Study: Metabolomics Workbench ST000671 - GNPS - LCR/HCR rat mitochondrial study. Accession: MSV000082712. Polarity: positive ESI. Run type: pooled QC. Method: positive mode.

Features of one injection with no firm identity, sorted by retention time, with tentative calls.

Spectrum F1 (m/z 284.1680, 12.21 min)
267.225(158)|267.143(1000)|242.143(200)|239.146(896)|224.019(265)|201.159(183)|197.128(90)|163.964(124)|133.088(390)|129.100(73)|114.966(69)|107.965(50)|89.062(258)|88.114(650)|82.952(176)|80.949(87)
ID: Mass differences fit NH3 to 267.143, CH3NO to 239.146.

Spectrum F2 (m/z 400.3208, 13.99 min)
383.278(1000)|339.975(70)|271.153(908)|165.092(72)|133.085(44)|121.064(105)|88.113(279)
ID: Small ions: 165.092 C10H13O2+, 88.113 C5H14N+.

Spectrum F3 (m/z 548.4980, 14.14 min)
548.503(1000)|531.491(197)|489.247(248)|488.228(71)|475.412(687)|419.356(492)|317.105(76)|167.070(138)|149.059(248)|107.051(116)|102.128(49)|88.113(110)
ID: Small ions: 102.128 C6H16N+, 88.113 C5H14N+.

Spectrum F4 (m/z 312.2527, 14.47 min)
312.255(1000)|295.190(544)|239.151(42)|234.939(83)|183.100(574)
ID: Best ion formula, uncertain: C18H34NO3+.

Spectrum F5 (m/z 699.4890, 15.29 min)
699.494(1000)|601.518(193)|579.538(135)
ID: Ion C37H73NaO8P+, likely [M+Na]+ of C37H73O8P; structure open.
Peak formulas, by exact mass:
- 699.494 C37H73NaO8P+ precursor
- 601.518 C37H70NaO4+ (H3PO4 lost)

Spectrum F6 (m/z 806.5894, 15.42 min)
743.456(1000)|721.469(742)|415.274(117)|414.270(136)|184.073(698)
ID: Best ion formula, uncertain: C43H85NO10P+.

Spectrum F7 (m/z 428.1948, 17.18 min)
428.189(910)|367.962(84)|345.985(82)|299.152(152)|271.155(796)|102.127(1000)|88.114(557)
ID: Mass differences fit C5H7NO3 to 299.152. Small ions: 102.127 C6H16N+.

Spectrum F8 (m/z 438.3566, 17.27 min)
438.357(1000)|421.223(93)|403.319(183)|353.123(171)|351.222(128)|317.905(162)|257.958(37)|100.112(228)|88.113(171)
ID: Mass differences fit H2O + NH3 to 403.319. Small ions: 100.112 C6H14N+, 88.113 C5H14N+.

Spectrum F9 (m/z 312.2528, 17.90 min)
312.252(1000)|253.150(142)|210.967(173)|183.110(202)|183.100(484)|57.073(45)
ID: Best ion formula, uncertain: C18H34NO3+. This scan alone may not settle the call.

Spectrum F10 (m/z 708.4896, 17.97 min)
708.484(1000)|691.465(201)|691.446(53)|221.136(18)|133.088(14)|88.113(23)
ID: Mass differences fit NH3 to 691.465. Small ions: 88.113 C5H14N+.

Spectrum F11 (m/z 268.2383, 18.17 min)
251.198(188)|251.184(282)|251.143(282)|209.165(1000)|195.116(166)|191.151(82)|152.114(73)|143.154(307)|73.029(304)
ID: Mass differences fit C3H9N to 209.165. Small ions: 143.154 C8H19N2+.

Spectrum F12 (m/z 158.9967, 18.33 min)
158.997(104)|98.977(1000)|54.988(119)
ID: Reads as inorganic or metal-containing ion.

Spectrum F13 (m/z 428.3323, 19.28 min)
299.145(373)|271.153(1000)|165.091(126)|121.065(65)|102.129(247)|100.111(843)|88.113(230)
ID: Small ions: 121.065 C8H9O+, 100.111 C6H14N+.
